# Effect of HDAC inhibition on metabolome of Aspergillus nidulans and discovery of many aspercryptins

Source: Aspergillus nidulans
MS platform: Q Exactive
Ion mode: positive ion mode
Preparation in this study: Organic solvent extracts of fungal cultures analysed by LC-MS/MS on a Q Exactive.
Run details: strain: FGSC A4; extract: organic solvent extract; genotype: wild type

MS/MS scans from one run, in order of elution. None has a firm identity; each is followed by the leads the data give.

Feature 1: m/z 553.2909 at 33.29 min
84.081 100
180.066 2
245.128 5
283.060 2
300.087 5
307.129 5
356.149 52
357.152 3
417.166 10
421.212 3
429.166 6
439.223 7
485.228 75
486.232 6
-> Tentative formulas, best first: C31H41N2O7+ (score 0.33, explains 91%). Neutral losses: C5H8 to 485.228. Low-mass fragments fit 84.081 C5H10N+. Often a marker: 84.081 (lysine or pipecolate immonium); isomers are possible.

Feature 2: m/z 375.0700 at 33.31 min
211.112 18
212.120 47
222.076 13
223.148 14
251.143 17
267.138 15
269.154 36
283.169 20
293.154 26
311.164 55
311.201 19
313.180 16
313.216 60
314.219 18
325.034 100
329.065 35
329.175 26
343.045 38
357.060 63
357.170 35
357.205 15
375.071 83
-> Neutral losses: H2O to 357.060, CH4O to 343.045, CH2O2 to 329.065.

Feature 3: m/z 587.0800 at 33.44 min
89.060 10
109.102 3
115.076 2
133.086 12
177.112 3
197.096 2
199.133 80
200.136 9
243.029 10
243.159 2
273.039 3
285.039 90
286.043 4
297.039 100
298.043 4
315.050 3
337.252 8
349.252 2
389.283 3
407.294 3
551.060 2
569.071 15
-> Tentative formulas, best first: C30H19O13+ (score 0.52, explains 81%); C24H24ClO15+ (score 0.23, explains 84%); C25H24KO14+ (score 0.12, explains 84%). If C30H19O13+: fragment formulas: 569.071 C30H17O12+, 297.039 C16H9O6+, 285.039 C15H9O6+, 243.029 C13H7O5+. Neutral losses: H2O to 569.071.

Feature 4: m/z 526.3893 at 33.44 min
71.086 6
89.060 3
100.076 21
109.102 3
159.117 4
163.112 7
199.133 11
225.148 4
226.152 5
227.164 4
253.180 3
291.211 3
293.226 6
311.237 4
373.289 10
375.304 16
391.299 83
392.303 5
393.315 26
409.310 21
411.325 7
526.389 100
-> Ion formula probably C33H52NO4+. Class: Steroids and steroid derivatives. Confidence 0.84.
Peak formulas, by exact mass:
71.086: C5H11+
100.076: C5H10NO+
159.117: C12H15+
163.112: C11H15O+
199.133: C11H19O3+
225.148: C13H21O3+
227.164: C13H23O3+
291.211: C22H27+
293.226: C22H29+
311.237: C22H31O+
375.304: C28H39+ (C5H13NO4 lost)
391.299: C28H39O+ (C5H13NO3 lost)
393.315: C28H41O+ (C5H11NO3 lost)
409.310: C28H41O2+ (C5H11NO2 lost)
411.325: C28H43O2+ (C5H9NO2 lost)
526.389: precursor

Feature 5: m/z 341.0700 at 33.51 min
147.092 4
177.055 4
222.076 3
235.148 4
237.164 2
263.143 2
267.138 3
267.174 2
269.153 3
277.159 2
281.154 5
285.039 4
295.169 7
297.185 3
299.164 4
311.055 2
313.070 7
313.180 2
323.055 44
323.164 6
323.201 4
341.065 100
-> Reads as calcium adduct ion (CaC14H20NO4Cl+). Confidence 0.52.

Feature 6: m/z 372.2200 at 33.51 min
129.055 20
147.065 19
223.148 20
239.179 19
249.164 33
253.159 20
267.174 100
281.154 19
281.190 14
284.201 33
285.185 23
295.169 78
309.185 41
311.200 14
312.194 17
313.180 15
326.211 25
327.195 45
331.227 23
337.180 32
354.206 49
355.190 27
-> Unassigned.

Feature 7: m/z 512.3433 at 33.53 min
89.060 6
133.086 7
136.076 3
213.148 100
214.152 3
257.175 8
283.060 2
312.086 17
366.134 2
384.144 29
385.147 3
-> Tentative formulas, best first: C24H50NO10+ (score 0.45, explains 50%). Low-mass fragments fit 89.060 C4H9O2+.

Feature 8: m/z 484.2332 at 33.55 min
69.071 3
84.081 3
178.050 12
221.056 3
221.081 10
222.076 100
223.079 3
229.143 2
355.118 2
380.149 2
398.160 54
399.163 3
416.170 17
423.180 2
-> C27H34NO7+; most likely C27H33NO7 as [M+H]+. No structure assigned. Confidence 0.86.
Peak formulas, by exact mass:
178.050: C9H8NO3+
221.081: C12H13O4+
222.076: C11H12NO4+
398.160: C22H24NO6+ (C5H10O lost)
416.170: C22H26NO7+ (C5H8 lost)

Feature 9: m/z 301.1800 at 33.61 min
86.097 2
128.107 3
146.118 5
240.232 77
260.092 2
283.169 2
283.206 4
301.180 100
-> Ion formula C19H25O3+; adduct and structure open. This ion alone may not settle the call.

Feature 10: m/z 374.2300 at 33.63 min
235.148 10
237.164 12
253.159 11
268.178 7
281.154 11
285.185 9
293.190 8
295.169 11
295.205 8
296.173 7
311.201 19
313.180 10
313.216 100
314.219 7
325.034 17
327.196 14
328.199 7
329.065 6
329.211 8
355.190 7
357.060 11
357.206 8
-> Tentative formulas, best first: C20H33NNaO4+ (score 0.12, explains 56%).

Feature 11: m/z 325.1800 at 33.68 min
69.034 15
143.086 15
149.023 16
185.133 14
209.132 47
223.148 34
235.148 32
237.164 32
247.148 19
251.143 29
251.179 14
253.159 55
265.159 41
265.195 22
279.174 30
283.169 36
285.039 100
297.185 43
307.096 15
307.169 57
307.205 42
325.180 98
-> Ion formula C21H25O3+; adduct and structure open. Confidence 0.97.
Peak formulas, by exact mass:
69.034: C4H5O+
143.086: C11H11+ (C10H14O3 lost)
149.023: C8H5O3+ (C13H20 lost)
185.133: C14H17+ (C7H8O3 lost)
209.132: C16H17+ (C5H8O3 lost)
223.148: C17H19+ (C4H6O3 lost)
235.148: C18H19+ (C3H6O3 lost)
237.164: C18H21+ (C3H4O3 lost)
247.148: C19H19+ (C2H6O3 lost)
251.143: C18H19O+ (C3H6O2 lost)
251.179: C19H23+ (C2H2O3 lost)
253.159: C18H21O+ (C3H4O2 lost)
265.159: C19H21O+ (C2H4O2 lost)
279.174: C20H23O+ (CH2O2 lost)
283.169: C19H23O2+ (C2H2O lost)
297.185: C20H25O2+ (CO lost)
307.169: C21H23O2+ (H2O lost)
325.180: precursor

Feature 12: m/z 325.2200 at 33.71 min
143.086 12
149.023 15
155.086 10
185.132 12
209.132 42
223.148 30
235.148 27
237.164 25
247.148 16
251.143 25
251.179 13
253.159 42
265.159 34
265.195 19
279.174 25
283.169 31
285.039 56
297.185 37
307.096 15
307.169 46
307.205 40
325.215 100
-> No confident match or formula.

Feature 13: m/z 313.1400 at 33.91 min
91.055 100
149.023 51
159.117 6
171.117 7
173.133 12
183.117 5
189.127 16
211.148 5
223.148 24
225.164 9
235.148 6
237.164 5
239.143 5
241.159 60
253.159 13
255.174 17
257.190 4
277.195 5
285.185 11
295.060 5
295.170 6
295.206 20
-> Low-mass fragments fit 173.133 C13H17+, 171.117 C13H15+, 159.117 C12H15+, 91.055 C7H7+. Often a marker: 91.055 (benzyl or tropylium); isomers are possible.

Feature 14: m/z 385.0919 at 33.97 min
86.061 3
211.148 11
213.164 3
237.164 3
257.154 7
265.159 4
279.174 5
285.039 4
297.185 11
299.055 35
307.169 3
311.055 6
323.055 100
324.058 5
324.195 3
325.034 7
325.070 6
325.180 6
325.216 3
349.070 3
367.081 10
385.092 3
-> C20H17O8+; most likely C20H16O8 as [M+H]+. No structure assigned. Confidence 0.83.
Peak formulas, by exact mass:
299.055: C16H11O6+ (C4H6O2 lost)
311.055: C17H11O6+ (C3H6O2 lost)
323.055: C18H11O6+ (C2H6O2 lost)
325.034: C17H9O7+ (C3H8O lost)
325.070: C18H13O6+ (C2H4O2 lost)
367.081: C20H15O7+ (H2O lost)
385.092: precursor

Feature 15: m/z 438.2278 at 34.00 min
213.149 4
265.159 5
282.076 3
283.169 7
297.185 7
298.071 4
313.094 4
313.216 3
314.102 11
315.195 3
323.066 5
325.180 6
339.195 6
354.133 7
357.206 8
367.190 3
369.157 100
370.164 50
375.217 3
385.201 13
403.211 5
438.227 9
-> C26H32NO5+; most likely C26H31NO5 as [M+H]+. No structure assigned. Confidence 0.73.
Peak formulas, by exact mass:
265.159: C19H21O+ (C7H11NO4 lost)
283.169: C19H23O2+ (C7H9NO3 lost)
297.185: C20H25O2+ (C6H7NO3 lost)
314.102: C17H16NO5+ (C9H16 lost)
325.180: C21H25O3+ (C5H7NO2 lost)
339.195: C22H27O3+ (C4H5NO2 lost)
354.133: C20H20NO5+ (C6H12 lost)
357.206: C22H29O4+ (C4H3NO lost)
369.157: C21H23NO5+•
370.164: C21H24NO5+ (C5H8 lost)
385.201: C23H29O5+ (C3H3N lost)
438.227: precursor
